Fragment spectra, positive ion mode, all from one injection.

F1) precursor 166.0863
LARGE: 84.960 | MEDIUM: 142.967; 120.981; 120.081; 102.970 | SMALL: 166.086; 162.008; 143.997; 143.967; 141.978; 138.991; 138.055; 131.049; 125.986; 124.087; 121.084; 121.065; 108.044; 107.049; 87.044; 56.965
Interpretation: Ion formula C9H12NO2+; adduct and structure open. Some main peaks are unassigned, so the spectrum may be mixed. Elutes at 9.0 min.

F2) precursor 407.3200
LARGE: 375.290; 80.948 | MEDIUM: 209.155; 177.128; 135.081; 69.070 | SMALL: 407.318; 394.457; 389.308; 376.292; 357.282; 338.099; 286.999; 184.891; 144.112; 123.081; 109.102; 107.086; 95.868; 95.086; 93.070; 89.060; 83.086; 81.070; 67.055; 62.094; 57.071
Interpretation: Fragments with one fitting formula: 135.081 C9H11O+, 107.086 C8H11+, 95.086 C7H11+, 93.070 C7H9+, 89.060 C4H9O2+, 83.086 C6H11+, 69.070 C5H9+, 67.055 C5H7+, 57.071 C4H9+. Elutes at 5.8 min.

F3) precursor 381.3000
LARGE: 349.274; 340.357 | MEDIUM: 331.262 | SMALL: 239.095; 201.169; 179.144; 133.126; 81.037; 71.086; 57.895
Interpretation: Ion formula probably C23H41O4+. Some main peaks are unassigned, so the spectrum may be mixed. Elutes at 6.2 min.

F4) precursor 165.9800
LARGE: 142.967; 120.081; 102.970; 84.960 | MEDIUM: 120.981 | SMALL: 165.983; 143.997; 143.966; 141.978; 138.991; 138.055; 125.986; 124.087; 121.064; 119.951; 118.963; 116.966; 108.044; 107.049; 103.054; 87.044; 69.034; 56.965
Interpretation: Likely inorganic or metal-containing ion. Elutes at 9.0 min.

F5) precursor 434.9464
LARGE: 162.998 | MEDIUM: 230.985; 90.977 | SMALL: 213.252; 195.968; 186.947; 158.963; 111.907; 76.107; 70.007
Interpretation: Likely inorganic or metal-containing ion. Elutes at 7.8 min.

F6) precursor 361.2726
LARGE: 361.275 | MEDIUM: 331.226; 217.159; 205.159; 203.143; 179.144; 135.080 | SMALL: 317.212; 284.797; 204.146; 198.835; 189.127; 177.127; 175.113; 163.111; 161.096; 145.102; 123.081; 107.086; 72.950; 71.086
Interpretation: C23H37O3+; most likely C23H36O3 as [M+H]+. No structure assigned. Elutes at 6.1 min.
Peaks:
  361.275 precursor
  331.226 C21H31O3+ (loss of C2H6)
  317.212 C20H29O3+ (loss of C3H8)
  217.159 C15H21O+ (loss of C8H16O2)
  205.159 C14H21O+ (loss of C9H16O2)
  203.143 C14H19O+ (loss of C9H18O2)
  189.127 C13H17O+ (loss of C10H20O2)
  179.144 C12H19O+ (loss of C11H18O2)
  177.127 C12H17O+ (loss of C11H20O2)
  175.113 C12H15O+ (loss of C11H22O2)
  163.111 C11H15O+ (loss of C12H22O2)
  161.096 C11H13O+
  145.102 C11H13+
  135.080 C9H11O+
  123.081 C8H11O+
  107.086 C8H11+
  71.086 C5H11+
Structure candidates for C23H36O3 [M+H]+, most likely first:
  CC(=O)OC1CCC2(C)C3=C(CCC2C1(C)C)C1(C)CC(O)CC1CC3 0.09
  not listed 0.91

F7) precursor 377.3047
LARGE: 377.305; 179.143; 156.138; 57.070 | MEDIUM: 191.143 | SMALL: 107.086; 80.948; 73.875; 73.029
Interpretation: C24H41O3+; most likely C24H40O3 as [M+H]+. No structure assigned. A better scan would help confirm this. Elutes at 6.0 min.
Peaks:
  377.305 precursor
  191.143 C13H19O+ (loss of C11H22O2)
  179.143 C12H19O+ (loss of C12H22O2)
  107.086 C8H11+
  73.029 C3H5O2+
  57.070 C4H9+
Structure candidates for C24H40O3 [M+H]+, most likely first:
  CCCCCc1oc(C=CCCCCCCCCCCC(=O)O)c(C)c1C (in silico) 0.10
  not listed 0.90

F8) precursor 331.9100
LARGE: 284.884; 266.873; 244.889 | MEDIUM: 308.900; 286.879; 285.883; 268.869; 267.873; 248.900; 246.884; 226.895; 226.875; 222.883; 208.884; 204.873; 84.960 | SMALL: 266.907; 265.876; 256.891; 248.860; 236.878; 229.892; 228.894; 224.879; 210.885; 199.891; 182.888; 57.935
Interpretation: Likely inorganic or metal-containing ion. Elutes at 8.4 min.

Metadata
Source given for the study: environmental samples
Mass spectrometer: Q Exactive
Preparation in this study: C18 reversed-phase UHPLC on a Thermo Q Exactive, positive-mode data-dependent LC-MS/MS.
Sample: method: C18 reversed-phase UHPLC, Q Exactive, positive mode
Dataset: EMP 500 Metabolomics
